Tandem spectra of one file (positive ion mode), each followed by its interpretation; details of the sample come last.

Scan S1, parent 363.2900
81.0698;492 C6H9+
90.9763;1000
93.0697;386 C7H9+
95.0854;549 C7H11+
107.0854;456 C8H11+
109.1010;618 C8H13+
119.0853;379 C9H11+
121.1010;442
123.1164;258 C9H15+
131.0853;249 C10H11+
133.1008;363
145.1011;304
147.1164;268 C11H15+
158.9637;440
159.1157;347 C12H15+
173.1325;276 C13H17+
345.2403;466
363.2886;319 C23H39O3+ precursor
Interpretation: Best ion formula, uncertain: C23H39O3+. Retention time: 10.5 min.

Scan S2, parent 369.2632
81.0697;151 C6H9+
91.0540;224 C7H7+
95.0854;321 C7H11+
107.0855;260 C8H11+
109.1010;201 C8H13+
111.0802;121 C7H11O+
113.0955;138 C7H13O+
119.0855;141 C9H11+
121.1009;282
123.1165;389 C9H15+
125.0958;208 C8H13O+
135.1166;151 C10H15+
145.1009;120
153.0904;164 C9H13O2+
163.1479;435 C12H19+
167.0852;279 C13H11+
181.1584;1000 C12H21O+
324.3246;217
Interpretation: Best ion formula, uncertain: C21H37O5+. Retention time: 10.5 min.
Candidates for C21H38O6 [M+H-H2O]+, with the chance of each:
- 30% CCC(=O)C(C)C(O)C(C)C(=O)OC1C(C)C(C(C)C)OC(O)(CC)C1C
- 70% something else

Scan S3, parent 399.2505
81.0699;67 C6H9+
83.0854;277 C6H11+
93.0697;71 C7H9+
95.0854;95 C7H11+
98.9839;153 H4O4P+
101.0959;300 C6H13O+
105.0696;56 C8H9+
107.0854;106 C8H11+
109.1008;99 C8H13+
121.1007;58
133.1009;68
143.0100;155 C2H8O5P+
148.0885;74
176.0829;133 C11H12O2+•
177.0906;458 C11H13O2+
199.0725;1000 C6H16O5P+
299.1607;419 C12H28O6P+
381.3151;64
Interpretation: [M+H]+ of C18H39O7P, probably Tri(butoxyethyl)phosphate, CCCCOCCOP(=O)(OCCOCCCC)OCCOCCCC. Retention time: 10.5 min.
Candidates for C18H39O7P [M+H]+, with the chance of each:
- 87% Tri(butoxyethyl)phosphate, CCCCOCCOP(=O)(OCCOCCCC)OCCOCCCC
- 13% something else

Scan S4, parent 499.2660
240.1122;26
258.1219;183 C14H19NaO3+•
276.1324;1000 C14H21NaO4+•
294.1422;42
317.1589;41 C15H25O7+
499.2634;983 C27H40NaO7+ precursor
Interpretation: Ion C27H40NaO7+, likely [M+Na]+ of C27H40O7; structure open. Another ion of the same compound would help confirm this. Retention time: 10.5 min.

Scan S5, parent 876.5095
85.0646;225 C5H9O+
95.0853;200 C7H11+
107.0853;270 C8H11+
121.0647;253 C8H9O+
133.1008;292
139.0749;352 C8H11O2+
145.1005;214
149.0959;404 C10H13O+
161.0957;460 C11H13O+
167.1064;298 C10H15O2+
177.0909;616 C11H13O2+
179.1061;191 C11H15O2+
195.1012;808 C11H15O3+
213.1115;1000 C11H17O4+
257.1527;339 C17H21O2+
275.1633;253 C17H23O3+
805.4512;293 C47H65O11+
823.4583;323
Interpretation: [M+NH4]+ of C47H70O14; a weak lead is CC1=CC(C)CC2(C)CCC(O2)C23CCC(C)(CC(O2)C2OC(C)(CC2=O)C2OC4(CCCC(O4)C(C)C(=O)OC4CC(C5(O)OCCC(C)C5O)OC4C=C1)CCC2O)O3 or something close to it. Retention time: 10.5 min.

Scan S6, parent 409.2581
81.0700;451 C6H9+
95.0853;547 C7H11+
105.0697;291 C8H9+
107.0854;531 C8H11+
109.1010;434 C8H13+
119.0852;294 C9H11+
121.1010;308
123.1167;329 C9H15+
131.0852;225 C10H11+
133.1008;223
137.0960;436 C9H13O+
157.1008;239 C12H13+
159.1165;242 C12H15+
209.1166;807 C12H17O3+
237.1112;1000 C13H17O4+
254.0079;441
293.1738;326 C17H25O4+
392.1109;428
Interpretation: Ion C23H37O6+, likely [M+H]+ of C23H36O6; structure open. Retention time: 10.5 min.

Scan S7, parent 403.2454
81.0699;87 C6H9+
93.0697;104 C7H9+
95.0852;202 C7H11+
105.0697;104 C8H9+
107.0855;148 C8H11+
109.1007;154 C8H13+
119.0853;105 C9H11+
121.1011;84
131.0853;83 C10H11+
133.1009;181
137.0959;86 C9H13O+
147.1165;102 C11H15+
149.0960;82 C10H13O+
161.1320;104 C12H17+
339.1926;572
371.2199;209
385.2372;89
403.2440;1000 C22H36NaO5+ precursor
Interpretation: Best ion formula, uncertain: C22H36NaO5+. Retention time: 10.5 min.

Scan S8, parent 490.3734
86.0963;31
104.1068;1000 C5H14NO+
132.1017;190 C6H14NO2+
490.3730;941 C26H52NO7+ precursor
Interpretation: Likely LDGCC 16:0, CCCCCCCCCCCCCCCC(=O)OCC(O)COC(OCC[N+](C)(C)C)C(=O)[O-] or a close isomer (C26H51NO7, [M+H]+). Retention time: 10.5 min.
Candidates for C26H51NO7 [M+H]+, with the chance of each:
- 84% LDGCC 16:0, CCCCCCCCCCCCCCCC(=O)OCC(O)COC(OCC[N+](C)(C)C)C(=O)[O-]
- 16% something else
